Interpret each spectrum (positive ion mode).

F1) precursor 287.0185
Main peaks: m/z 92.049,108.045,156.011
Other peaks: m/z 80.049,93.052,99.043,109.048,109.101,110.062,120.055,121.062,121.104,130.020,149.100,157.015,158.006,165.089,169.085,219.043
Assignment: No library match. Formula: undetermined. By mass alone: 80.049 C5H6N+. RT = 2.8 min

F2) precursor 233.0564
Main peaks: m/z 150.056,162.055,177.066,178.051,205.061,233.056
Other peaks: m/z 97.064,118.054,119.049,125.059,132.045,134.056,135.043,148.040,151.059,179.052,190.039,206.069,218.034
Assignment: Likely formula C11H8N2O4 ([M+H]+, ion C11H9N2O4+). RT = 3.0 min.
Annotated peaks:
m/z 119.049 C8H7O+
m/z 135.043 C8H7O2+ (C3H2N2O2 lost)
m/z 148.040 C8H6NO2+ (C3H3NO2 lost)
m/z 150.056 C8H8NO2+ (C3HNO2 lost)
m/z 162.055 C9H8NO2+ (C2HNO2 lost)
m/z 177.066 C9H9N2O2+ (C2O2 lost)
m/z 178.051 C9H8NO3+ (C2HNO lost)
m/z 205.061 C10H9N2O3+ (CO lost)
m/z 233.056 C11H9N2O4+ (precursor)

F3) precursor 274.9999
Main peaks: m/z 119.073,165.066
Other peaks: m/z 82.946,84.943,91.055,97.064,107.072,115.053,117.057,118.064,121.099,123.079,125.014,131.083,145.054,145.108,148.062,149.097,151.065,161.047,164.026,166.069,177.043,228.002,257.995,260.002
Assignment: Best ion formula, uncertain: C10H9Cl2N2O3+. RT = 3.2 min.
Annotated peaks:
m/z 82.946 CHCl2+
m/z 91.055 C7H7+
m/z 97.064 C6H9O+
m/z 115.053 C9H7+
m/z 118.064 C8H8N+
m/z 125.014 C7H6Cl+
m/z 164.026 C9H7ClN+
m/z 165.066 C8H9N2O2+
Ranked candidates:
2,2-dichloro-N-[2-hydroxy-2-(4-nitrophenyl)ethyl]acetamide, O=C(NCC(O)c1ccc([N+](=O)[O-])cc1)C(Cl)Cl as [M+H-H2O]+, p=30%
O=C(C(Cl)Cl)N1CCc2cc([N+](=O)[O-])ccc21 as [M+H]+ (in silico), p=3%
something else, p=67%

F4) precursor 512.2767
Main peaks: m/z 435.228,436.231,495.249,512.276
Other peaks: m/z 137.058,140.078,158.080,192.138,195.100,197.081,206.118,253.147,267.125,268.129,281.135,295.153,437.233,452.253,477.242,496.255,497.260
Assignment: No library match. Candidate ion formulas, none certain: C28H38N3O6+, score 0.53. Under C28H38N3O6+: fragment formulas: 495.249 C28H35N2O6+, 452.253 C26H34N3O4+, 435.228 C26H31N2O4+, 295.153 C16H23O5+, 206.118 C12H16NO2+, 192.138 C12H18NO+. Losses from the precursor: NH3 to 495.249. RT = 3.4 min

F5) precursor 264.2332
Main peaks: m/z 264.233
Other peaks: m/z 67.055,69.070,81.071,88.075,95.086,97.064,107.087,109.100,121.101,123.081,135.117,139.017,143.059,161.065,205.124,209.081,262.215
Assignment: Best ion formula, uncertain: C17H30NO+. This scan alone may not settle the call. RT = 3.5 min.
Annotated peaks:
m/z 67.055 C5H7+
m/z 69.070 C5H9+
m/z 88.075 C4H10NO+
m/z 95.086 C7H11+
m/z 97.064 C6H9O+
m/z 109.100 C8H13+
m/z 121.101 C9H13+
m/z 135.117 C10H15+
m/z 264.233 C17H30NO+ (precursor)

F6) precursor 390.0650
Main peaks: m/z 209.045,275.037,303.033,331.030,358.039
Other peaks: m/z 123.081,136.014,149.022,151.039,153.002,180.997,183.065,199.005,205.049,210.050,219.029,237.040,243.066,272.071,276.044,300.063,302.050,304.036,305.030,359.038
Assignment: Likely formula C18H15NO7S ([M+H]+, ion C18H16NO7S+). RT = 3.9 min.
Annotated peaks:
m/z 149.022 C8H5O3+
m/z 151.039 C8H7O3+
m/z 153.002 C3H5O7+
m/z 183.065 C9H11O4+
m/z 205.049 C11H9O4+
m/z 209.045 C10H9O5+
m/z 219.029 C11H7O5+
m/z 237.040 C11H9O6+
m/z 243.066 C14H11O4+
m/z 275.037 C14H11O4S+
m/z 303.033 C15H11O5S+ (C3H5NO2 lost)
m/z 358.039 C17H12NO6S+ (CH4O lost)

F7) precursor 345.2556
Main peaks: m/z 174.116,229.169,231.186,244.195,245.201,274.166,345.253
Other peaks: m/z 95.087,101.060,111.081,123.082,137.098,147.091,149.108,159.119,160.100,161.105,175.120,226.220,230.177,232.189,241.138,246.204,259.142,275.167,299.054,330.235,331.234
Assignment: Likely formula C21H32N2O2 ([M+H]+, ion C21H33N2O2+). RT = 4.0 min.
Annotated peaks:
m/z 101.060 C5H9O2+
m/z 111.081 C7H11O+
m/z 147.091 C9H11N2+
m/z 149.108 C9H13N2+
m/z 229.169 C15H21N2+
m/z 231.186 C15H23N2+
m/z 245.201 C16H25N2+
m/z 259.142 C15H19N2O2+ (C6H14 lost)
m/z 345.253 C21H33N2O2+ (precursor)

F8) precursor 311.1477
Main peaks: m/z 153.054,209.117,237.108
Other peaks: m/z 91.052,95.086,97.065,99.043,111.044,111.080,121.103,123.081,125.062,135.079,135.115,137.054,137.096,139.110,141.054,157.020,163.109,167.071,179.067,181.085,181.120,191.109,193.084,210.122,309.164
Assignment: Likely formula C16H22O6 ([M+H]+, ion C16H23O6+). This scan alone may not settle the call. RT = 4.3 min.
Annotated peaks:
m/z 95.086 C7H11+
m/z 97.065 C6H9O+
m/z 99.043 C5H7O2+
m/z 111.044 C6H7O2+
m/z 111.080 C7H11O+
m/z 135.115 C10H15+
m/z 137.096 C9H13O+
m/z 139.110 C9H15O+
m/z 141.054 C7H9O3+
m/z 153.054 C8H9O3+
m/z 181.085 C10H13O3+
m/z 193.084 C11H13O3+
m/z 209.117 C12H17O3+

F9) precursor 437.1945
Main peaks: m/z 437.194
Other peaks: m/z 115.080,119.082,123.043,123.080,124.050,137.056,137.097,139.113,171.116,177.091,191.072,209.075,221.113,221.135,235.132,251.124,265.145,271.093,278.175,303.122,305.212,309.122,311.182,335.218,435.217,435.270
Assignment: Best ion formula, uncertain: C24H30NaO6+. This scan alone may not settle the call. RT = 4.6 min.
Annotated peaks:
m/z 171.116 C13H15+
m/z 177.091 C11H13O2+
m/z 221.113 C11H18NaO3+
m/z 235.132 C14H19O3+
m/z 251.124 C12H20NaO4+
m/z 271.093 C14H16NaO4+
m/z 303.122 C17H19O5+
m/z 437.194 C24H30NaO6+ (precursor)

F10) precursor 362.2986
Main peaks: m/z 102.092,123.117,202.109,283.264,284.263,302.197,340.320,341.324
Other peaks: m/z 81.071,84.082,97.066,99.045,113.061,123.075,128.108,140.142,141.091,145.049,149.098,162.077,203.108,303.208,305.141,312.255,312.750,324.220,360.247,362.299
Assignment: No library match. Formula: undetermined. By mass alone: 140.142 C9H18N+, 123.117 C9H15+, 113.061 C6H9O2+, 99.045 C5H7O2+, 97.066 C6H9O+, 84.082 C5H10N+, 81.071 C6H9+. RT = 4.8 min

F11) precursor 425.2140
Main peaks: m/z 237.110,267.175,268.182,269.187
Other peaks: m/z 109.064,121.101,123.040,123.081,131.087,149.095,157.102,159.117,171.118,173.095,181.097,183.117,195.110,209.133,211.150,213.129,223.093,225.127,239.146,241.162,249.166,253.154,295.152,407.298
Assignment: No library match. Formula: undetermined. By mass alone: 159.117 C12H15+, 121.101 C9H13+. RT = 4.9 min

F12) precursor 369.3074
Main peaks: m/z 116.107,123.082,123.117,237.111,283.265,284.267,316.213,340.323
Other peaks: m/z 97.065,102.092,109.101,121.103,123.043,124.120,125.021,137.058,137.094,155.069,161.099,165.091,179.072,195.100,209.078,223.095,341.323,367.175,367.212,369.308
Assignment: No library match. Formula: undetermined. By mass alone: 123.117 C9H15+, 116.107 C6H14NO+, 109.101 C8H13+, 102.092 C5H12NO+. RT = 5.0 min

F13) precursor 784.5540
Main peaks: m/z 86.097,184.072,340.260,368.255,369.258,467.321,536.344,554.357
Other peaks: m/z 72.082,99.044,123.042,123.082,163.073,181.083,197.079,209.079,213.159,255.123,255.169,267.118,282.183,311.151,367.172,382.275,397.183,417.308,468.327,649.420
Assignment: Tentatively CCCCCCCC(=O)NCC(=O)NC(C)C(=O)NC(CC(C)C)C(=O)NC(C)(CC)C(=O)NC(CO)C(=O)NC(C(=O)NC(CO)CC(C)C)C(C)CC or a related isomer (C39H73N7O9, [M+H]+). RT = 5.1 min.
Annotated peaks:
m/z 86.097 C5H12N+
m/z 99.044 C5H7O2+
m/z 197.079 C10H13O4+
m/z 213.159 C11H21N2O2+
m/z 255.169 C13H23N2O3+
m/z 536.344 C27H46N5O6+
m/z 554.357 C27H48N5O7+
Ranked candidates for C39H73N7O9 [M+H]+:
CCCCCCCC(=O)NCC(=O)NC(C)C(=O)NC(CC(C)C)C(=O)NC(C)(CC)C(=O)NC(CO)C(=O)NC(C(=O)NC(CO)CC(C)C)C(C)CC, p=26%
something else, p=74%

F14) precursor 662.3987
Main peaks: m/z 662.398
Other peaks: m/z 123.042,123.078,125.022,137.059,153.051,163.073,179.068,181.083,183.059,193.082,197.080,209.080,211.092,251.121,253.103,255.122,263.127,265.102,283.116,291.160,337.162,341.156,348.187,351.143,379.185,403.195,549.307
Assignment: [M+Na]+ of C33H57N3O9, probably Enniatin B, CC(C)C1OC(=O)C(C(C)C)N(C)C(=O)C(C(C)C)OC(=O)C(C(C)C)N(C)C(=O)C(C(C)C)OC(=O)C(C(C)C)N(C)C1=O. Likely class: Peptidomimetics. This ion alone may not settle the call. RT = 5.6 min.
Annotated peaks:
m/z 125.022 C6H5O3+
m/z 163.073 C8H12NaO2+
m/z 179.068 C8H12NaO3+
m/z 181.083 C8H14NaO3+
m/z 197.080 C10H13O4+
m/z 251.121 C9H19N2O6+
m/z 255.122 C13H19O5+
m/z 263.127 C15H19O4+
m/z 291.160 C17H23O4+
m/z 549.307 C30H45O9+
m/z 662.398 C33H57N3NaO9+ (precursor)

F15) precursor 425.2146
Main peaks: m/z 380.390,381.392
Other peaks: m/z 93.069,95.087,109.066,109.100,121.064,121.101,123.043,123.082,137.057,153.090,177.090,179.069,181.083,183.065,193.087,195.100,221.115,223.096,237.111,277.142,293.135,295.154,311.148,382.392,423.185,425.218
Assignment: Likely formula C20H34O8 ([M+Na]+, ion C20H34NaO8+). RT = 6.1 min.
Annotated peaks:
m/z 93.069 C7H9+
m/z 109.100 C8H13+
m/z 121.064 C8H9O+
m/z 121.101 C9H13+
m/z 153.090 C9H13O2+
m/z 177.090 C11H13O2+
m/z 179.069 C10H11O3+
m/z 181.083 C8H14NaO3+
m/z 183.065 C9H11O4+
m/z 193.087 C11H13O3+
m/z 223.096 C12H15O4+
m/z 277.142 C14H22NaO4+
m/z 293.135 C14H22NaO5+
m/z 295.154 C16H23O5+
m/z 425.218 C20H34NaO8+ (precursor)

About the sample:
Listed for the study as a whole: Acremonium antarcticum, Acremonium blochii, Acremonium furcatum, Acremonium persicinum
Acquired on: impact HD
Preparation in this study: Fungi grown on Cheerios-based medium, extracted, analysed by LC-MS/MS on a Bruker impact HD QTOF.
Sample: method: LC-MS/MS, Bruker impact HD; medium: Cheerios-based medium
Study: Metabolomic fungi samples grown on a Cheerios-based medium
